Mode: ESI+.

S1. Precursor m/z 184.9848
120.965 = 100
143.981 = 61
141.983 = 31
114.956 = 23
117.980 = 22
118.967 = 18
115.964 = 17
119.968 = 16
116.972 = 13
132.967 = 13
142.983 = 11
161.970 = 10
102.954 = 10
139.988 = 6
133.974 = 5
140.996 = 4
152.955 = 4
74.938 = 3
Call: Likely inorganic or metal-containing ion. Confidence 0.80. Eluted at 491 s.

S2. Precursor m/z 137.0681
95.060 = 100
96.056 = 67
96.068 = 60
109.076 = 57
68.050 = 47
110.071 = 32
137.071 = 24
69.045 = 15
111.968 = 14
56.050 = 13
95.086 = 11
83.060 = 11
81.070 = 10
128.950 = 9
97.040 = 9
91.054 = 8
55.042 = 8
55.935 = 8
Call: By mass alone: 96.056 C4H6N3+, 95.060 C5H7N2+, 83.060 C4H7N2+, 69.045 C3H5N2+, 68.050 C4H6N+, 56.050 C3H6N+. No formula scored well. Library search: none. Eluted at 494 s.

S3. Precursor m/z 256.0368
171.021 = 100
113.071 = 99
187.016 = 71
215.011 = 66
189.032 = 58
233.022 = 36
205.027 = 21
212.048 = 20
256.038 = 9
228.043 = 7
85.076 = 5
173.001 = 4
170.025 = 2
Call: Losses from the precursor: CO2 to 212.048. By mass alone: 113.071 C5H9N2O+. No formula scored well. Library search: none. Eluted at 489 s.

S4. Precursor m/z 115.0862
115.086 = 100 (C5H11N2O+ (precursor))
58.065 = 22 (C3H8N+ (C2H3NO lost))
87.092 = 14 (C4H11N2+ (CO lost))
56.050 = 3 (C3H6N+ (C2H5NO lost))
Call: [M+H]+ of C5H10N2O; best candidate, uncertain: 1,3-Dimethyl-2-imidazolidinone, CN1CCN(C)C1=O. Confidence 0.68. Eluted at 495 s.
Candidates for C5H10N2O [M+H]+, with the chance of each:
1,3-Dimethyl-2-imidazolidinone, CN1CCN(C)C1=O (68%)
1-methylpiperazin-2-one, CN1CCNCC1=O (7%)
other (25%)

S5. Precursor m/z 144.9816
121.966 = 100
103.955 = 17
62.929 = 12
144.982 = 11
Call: Likely inorganic or metal-containing ion. Confidence 0.80. Eluted at 496 s.

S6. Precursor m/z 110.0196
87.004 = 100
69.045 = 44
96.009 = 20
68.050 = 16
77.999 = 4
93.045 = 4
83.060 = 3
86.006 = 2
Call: Reads as magnesium adduct ion (MgC2H4N3O+). A better scan would help confirm this. Confidence 0.90. Eluted at 491 s.

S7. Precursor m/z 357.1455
100.076 = 100 (C5H10NO+)
113.071 = 16 (C5H9N2O+)
80.948 = 8
357.143 = 7 (C19H21N2O5+ (precursor))
203.059 = 5
262.901 = 5
112.993 = 4
Call: Tentative composition C19H21N2O5+. Confidence 0.55. Eluted at 492 s.

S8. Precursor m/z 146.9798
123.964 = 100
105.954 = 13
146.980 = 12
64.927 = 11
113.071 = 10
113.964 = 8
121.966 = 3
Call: Likely inorganic or metal-containing ion. Confidence 0.80. Eluted at 491 s.

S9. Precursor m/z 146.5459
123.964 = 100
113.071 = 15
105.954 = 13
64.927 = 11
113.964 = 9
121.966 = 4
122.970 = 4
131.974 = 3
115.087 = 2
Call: Likely inorganic or metal-containing ion. Confidence 0.80. Eluted at 493 s.

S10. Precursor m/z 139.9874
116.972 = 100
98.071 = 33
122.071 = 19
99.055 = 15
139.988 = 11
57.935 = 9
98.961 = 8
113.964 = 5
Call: Likely inorganic or metal-containing ion. A better scan would help confirm this. Confidence 0.78. Eluted at 492 s.

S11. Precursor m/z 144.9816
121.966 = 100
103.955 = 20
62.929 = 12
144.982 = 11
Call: Likely inorganic or metal-containing ion. Confidence 0.80. Eluted at 490 s.

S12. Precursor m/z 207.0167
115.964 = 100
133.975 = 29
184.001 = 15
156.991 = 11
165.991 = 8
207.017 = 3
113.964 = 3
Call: Likely inorganic or metal-containing ion. Confidence 0.80. Eluted at 492 s.

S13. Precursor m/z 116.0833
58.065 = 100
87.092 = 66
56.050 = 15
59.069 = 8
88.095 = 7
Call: By mass alone: 58.065 C3H8N+, 56.050 C3H6N+. No formula scored well. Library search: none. Eluted at 490 s.

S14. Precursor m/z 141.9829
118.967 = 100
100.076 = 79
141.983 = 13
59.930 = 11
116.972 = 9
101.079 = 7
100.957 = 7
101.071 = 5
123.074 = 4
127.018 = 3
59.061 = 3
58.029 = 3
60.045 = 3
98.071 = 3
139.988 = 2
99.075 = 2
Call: Likely inorganic or metal-containing ion. Confidence 0.80. Eluted at 495 s.

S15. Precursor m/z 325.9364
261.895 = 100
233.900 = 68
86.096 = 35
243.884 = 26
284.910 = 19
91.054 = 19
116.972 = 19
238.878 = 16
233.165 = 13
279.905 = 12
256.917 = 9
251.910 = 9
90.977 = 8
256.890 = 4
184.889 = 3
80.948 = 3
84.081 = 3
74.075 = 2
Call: Likely inorganic or metal-containing ion. Confidence 0.80. Eluted at 493 s.

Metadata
Organism: Ursus arctos
Acquired on: Q Exactive
Study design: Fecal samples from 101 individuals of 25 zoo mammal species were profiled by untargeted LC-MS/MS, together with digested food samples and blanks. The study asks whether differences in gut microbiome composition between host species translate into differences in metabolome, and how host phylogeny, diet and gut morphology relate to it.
Sample: material: feces; extract: 50% methanol; method: LC-MS/MS, Q Exactive, DDA
Project: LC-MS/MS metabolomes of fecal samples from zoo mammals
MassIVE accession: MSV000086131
